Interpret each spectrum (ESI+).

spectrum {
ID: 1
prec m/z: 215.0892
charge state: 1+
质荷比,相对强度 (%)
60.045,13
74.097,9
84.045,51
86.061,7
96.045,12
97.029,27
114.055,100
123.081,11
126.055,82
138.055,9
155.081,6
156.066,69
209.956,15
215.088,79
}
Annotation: Fragments with one fitting formula: 156.066 C7H10NO3+, 96.045 C5H6NO+, 84.045 C4H6NO+. Possible markers: 84.045 (glutamate or glutamine fragment). RT 57 s.

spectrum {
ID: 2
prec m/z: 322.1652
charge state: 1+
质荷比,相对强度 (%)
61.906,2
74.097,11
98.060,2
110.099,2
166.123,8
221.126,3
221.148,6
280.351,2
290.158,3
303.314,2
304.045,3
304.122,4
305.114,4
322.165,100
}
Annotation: Best ion formula, uncertain: C17H24NO5+. This scan alone may not settle the call. RT 58 s.

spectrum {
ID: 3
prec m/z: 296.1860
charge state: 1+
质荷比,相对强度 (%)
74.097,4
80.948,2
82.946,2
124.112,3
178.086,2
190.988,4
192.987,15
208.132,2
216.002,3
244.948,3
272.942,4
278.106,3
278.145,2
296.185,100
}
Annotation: Best ion formula, uncertain: C16H26NO4+. This scan alone may not settle the call. RT 59 s.

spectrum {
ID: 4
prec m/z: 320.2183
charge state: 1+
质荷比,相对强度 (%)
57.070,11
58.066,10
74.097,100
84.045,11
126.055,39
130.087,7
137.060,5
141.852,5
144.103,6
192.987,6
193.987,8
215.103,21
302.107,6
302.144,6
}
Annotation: Fragments with one fitting formula: 126.055 C6H8NO2+, 84.045 C4H6NO+, 74.097 C4H12N+. Formula candidates: C14H30N3O5+ (60% of fragment height). RT 59 s.

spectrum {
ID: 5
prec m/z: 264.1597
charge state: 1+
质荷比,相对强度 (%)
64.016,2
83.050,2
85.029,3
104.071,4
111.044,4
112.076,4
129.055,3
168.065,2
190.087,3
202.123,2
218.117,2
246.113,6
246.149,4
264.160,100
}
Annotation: Peaks explained: 246.149 C15H20NO2+, 112.076 C6H10NO+, 111.044 C6H7O2+, 104.071 C4H10NO2+. Likely formula C15H21NO3 ([M+H]+, ion C15H22NO3+). (p = 0.77). RT 60 s.

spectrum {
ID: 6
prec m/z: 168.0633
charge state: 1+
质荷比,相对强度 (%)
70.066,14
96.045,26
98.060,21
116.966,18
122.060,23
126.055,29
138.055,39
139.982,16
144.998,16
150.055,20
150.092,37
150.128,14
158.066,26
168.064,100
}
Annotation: Fragments with one fitting formula: 126.055 C6H8NO2+, 98.060 C5H8NO+, 96.045 C5H6NO+. RT 60 s.

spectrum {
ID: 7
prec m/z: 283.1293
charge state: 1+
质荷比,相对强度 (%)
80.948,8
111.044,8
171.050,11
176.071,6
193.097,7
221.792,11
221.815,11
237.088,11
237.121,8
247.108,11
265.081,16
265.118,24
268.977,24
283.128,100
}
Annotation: Losses from the precursor: C2H6O to 237.088. Best ion formula, uncertain: C13H19N2O5+. This scan alone may not settle the call. RT 61 s.

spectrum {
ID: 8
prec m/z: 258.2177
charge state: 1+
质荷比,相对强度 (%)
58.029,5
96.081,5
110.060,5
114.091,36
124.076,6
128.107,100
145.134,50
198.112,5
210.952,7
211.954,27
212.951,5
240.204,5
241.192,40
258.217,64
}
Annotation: Losses from the precursor: NH3 to 241.192. Fragment formulas: 241.192 C13H25N2O2+, 145.134 C7H17N2O+, 128.107 C7H14NO+. [M+H]+ of C13H27N3O2; best candidate, uncertain: 6-amino-N-[6-(methylamino)-6-oxohexyl]hexanamide, CNC(=O)CCCCCNC(=O)CCCCCN. (p = 0.55). RT 63 s.
Ranked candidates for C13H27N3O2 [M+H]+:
  6-amino-N-[6-(methylamino)-6-oxohexyl]hexanamide, CNC(=O)CCCCCNC(=O)CCCCCN 0.55
  none of these 0.45

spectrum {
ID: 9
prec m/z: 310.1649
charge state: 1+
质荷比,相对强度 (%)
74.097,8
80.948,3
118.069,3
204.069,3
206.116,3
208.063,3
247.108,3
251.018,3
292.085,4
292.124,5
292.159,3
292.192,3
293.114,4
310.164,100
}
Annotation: Best ion formula, uncertain: C16H24NO5+. This scan alone may not settle the call. RT 63 s.

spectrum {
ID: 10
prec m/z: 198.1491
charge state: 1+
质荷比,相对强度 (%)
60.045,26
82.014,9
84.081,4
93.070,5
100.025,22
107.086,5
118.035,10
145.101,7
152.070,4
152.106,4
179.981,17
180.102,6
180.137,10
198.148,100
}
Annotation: Losses from the precursor: C2H6O to 152.106, C3H9NO2 to 107.086. Fragments with one fitting formula: 107.086 C8H11+, 93.070 C7H9+, 84.081 C5H10N+. RT 64 s.

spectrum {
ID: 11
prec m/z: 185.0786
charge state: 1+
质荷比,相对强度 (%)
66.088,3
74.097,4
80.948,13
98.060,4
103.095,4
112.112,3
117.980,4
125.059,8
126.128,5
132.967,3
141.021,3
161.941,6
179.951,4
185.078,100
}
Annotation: Not annotated. RT 64 s.

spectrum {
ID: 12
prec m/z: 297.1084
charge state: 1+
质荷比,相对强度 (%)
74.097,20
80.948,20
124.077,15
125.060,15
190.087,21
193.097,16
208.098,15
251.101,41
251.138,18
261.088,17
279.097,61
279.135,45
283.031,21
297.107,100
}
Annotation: Losses from the precursor: 2 H2O to 261.088. Fragments: 261.088 C13H13N2O4+, 190.087 C11H12NO2+, 74.097 C4H12N+. Likely formula C13H16N2O6 ([M+H]+, ion C13H17N2O6+). RT 65 s.

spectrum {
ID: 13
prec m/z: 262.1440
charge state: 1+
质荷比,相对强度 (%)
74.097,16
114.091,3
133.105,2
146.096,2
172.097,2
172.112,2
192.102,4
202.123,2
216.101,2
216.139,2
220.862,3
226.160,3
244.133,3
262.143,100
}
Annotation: Losses from the precursor: H2O to 244.133, CH2O2 to 216.139, C2H4O2 to 202.123. Main product ions: 192.102 C11H14NO2+, 74.097 C4H12N+. Likely formula C15H19NO3 ([M+H]+, ion C15H20NO3+). (p = 0.75). RT 66 s.

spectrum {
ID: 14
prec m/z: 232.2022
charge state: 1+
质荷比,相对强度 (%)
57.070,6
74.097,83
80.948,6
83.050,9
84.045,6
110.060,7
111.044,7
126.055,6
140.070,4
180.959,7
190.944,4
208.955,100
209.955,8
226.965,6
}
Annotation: Fragments with one fitting formula: 74.097 C4H12N+, 57.070 C4H9+. RT 66 s.

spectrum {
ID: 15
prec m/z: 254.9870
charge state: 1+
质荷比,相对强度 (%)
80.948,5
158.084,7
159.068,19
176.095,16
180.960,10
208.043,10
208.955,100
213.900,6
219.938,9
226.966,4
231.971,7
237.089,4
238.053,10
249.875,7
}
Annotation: Reads as inorganic or metal-containing ion. (p = 0.80). RT 67 s.

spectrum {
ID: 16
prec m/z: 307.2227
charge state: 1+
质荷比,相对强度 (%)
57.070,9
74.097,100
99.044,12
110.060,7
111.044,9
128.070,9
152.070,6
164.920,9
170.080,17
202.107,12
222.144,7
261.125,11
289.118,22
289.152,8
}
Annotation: Fragments with one fitting formula: 74.097 C4H12N+, 57.070 C4H9+. Formula candidates: C14H31N2O5+ (33% of fragment height). RT 68 s.

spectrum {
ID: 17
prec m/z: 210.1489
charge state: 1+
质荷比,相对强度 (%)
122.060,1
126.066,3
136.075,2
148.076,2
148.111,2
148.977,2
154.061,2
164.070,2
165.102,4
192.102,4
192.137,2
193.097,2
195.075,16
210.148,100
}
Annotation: Composition C12H20NO2+; not identified further. This scan alone may not settle the call. RT 68 s.

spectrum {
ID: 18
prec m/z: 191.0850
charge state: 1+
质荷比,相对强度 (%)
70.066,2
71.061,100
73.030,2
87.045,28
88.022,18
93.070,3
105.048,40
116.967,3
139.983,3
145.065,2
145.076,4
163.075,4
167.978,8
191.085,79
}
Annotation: Main product ions: 105.048 C3H9N2S+, 87.045 C4H7O2+, 71.061 C3H7N2+. Likely formula C7H14N2O2S ([M+H]+, ion C7H15N2O2S+). (p = 0.77). RT 69 s.

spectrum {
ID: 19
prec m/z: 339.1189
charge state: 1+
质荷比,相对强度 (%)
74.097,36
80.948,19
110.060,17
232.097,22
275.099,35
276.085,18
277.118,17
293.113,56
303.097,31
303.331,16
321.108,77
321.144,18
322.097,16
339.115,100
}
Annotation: Losses from the precursor: CH2O2 to 293.113. Main product ions: 293.113 C14H17N2O5+, 232.097 C13H14NO3+, 110.060 C6H8NO+, 74.097 C4H12N+. Likely formula C15H18N2O7 ([M+H]+, ion C15H19N2O7+). RT 70 s.

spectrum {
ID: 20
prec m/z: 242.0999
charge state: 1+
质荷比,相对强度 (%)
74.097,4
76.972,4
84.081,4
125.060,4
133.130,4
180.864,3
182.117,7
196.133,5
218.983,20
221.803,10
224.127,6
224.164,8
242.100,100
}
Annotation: Composition C9H17NNaO5+; not identified further. Another ion of the same compound would help confirm this. RT 71 s.

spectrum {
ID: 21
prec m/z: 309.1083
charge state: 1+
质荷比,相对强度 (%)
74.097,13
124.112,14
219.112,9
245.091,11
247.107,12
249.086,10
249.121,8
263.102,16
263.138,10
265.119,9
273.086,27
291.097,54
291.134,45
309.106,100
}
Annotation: Losses from the precursor: CO2 to 265.119. Fragments with one fitting formula: 124.112 C8H14N+, 74.097 C4H12N+. RT 72 s.

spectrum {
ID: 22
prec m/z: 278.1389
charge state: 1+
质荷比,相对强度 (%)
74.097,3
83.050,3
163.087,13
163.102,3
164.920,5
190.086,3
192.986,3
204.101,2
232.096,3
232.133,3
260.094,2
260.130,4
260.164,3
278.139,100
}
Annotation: Losses from the precursor: H2O to 260.130, CH2O2 to 232.133. Peaks explained: 232.133 C14H18NO2+, 83.050 C5H7O+, 74.097 C4H12N+. Likely formula C15H19NO4 ([M+H]+, ion C15H20NO4+). RT 73 s.

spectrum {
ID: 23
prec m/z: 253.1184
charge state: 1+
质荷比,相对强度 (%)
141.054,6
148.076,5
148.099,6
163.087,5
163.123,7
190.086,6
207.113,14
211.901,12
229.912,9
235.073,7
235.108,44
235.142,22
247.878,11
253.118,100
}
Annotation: Losses from the precursor: H2O to 235.108, CH2O2 to 207.113. Fragment formulas: 235.108 C12H15N2O3+, 207.113 C11H15N2O2+. Likely formula C12H16N2O4 ([M+H]+, ion C12H17N2O4+). (p = 0.84). RT 74 s.
Ranked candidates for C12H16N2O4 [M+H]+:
  3-ethyl-2,5-pyrazinedipropanoic acid, CCc1nc(CCC(=O)O)cnc1CCC(=O)O 0.20
  none of these 0.80

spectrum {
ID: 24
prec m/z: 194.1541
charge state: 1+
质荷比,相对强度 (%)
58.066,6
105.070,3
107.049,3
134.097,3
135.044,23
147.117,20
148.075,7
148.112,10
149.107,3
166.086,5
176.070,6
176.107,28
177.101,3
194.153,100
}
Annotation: Losses from the precursor: C2H6O to 148.112. Best ion formula, uncertain: C12H20NO+. This scan alone may not settle the call. RT 74 s.

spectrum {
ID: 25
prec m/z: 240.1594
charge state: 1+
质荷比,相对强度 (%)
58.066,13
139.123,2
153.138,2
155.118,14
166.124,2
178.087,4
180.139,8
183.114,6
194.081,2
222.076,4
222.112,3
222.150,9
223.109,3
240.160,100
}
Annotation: Losses from the precursor: H2O to 222.150, C2H4O2 to 180.139. Fragment formulas: 222.150 C13H20NO2+, 58.066 C3H8N+. Composition C13H22NO3+; not identified further. RT 75 s.

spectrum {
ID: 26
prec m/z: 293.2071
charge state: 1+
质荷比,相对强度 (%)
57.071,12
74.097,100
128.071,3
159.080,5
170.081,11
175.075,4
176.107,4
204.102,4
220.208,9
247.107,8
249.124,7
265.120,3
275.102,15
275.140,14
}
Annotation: Best ion formula, uncertain: C13H29N2O5+. Another ion of the same compound would help confirm this. (p = 0.70). RT 75 s.

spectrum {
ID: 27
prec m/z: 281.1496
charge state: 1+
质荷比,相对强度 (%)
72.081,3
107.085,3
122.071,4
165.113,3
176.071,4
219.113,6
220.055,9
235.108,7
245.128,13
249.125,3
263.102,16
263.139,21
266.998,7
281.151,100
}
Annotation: Losses from the precursor: H2O to 263.139, CH4O to 249.125, 2 H2O to 245.128, C2H6O to 235.108. Fragments: 235.108 C12H15N2O3+, 219.113 C12H15N2O2+. Best ion formula, uncertain: C14H21N2O4+. RT 75 s.

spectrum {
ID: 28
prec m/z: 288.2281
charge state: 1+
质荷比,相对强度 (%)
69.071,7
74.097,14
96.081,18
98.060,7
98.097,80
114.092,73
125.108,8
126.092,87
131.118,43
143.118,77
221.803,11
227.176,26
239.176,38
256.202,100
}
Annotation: Losses from the precursor: CH4O to 256.202. Formula candidates: C14H30N3O3+ (89% of fragment height). The first would be C14H29N3O3 as [M+H]+. Assuming C14H30N3O3+: assigned ions: 256.202 C13H26N3O2+, 143.118 C7H15N2O+, 126.092 C7H12NO+, 98.097 C6H12N+. RT 75 s.

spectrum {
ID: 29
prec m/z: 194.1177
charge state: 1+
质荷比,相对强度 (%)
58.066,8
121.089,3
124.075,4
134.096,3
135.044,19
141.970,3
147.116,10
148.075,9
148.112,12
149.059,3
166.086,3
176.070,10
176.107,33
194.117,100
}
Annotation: Losses from the precursor: H2O to 176.107, CH2O2 to 148.112, C3H9N to 135.044. Likely formula C11H15NO2 ([M+H]+, ion C11H16NO2+). (p = 0.84). RT 76 s.

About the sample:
Source given for the study: environmental samples
Acquired on: Q Exactive
Preparation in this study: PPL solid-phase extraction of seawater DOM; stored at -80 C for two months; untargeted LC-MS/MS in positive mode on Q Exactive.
This injection: setting: CTD cast seawater; material: seawater dissolved organic matter (PPL extract); method: LC-MS/MS positive mode, Q Exactive
Dataset: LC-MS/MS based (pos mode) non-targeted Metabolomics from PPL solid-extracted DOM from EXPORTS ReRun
Tags: dom, EXPORTS, Marine Metabolomics
Repository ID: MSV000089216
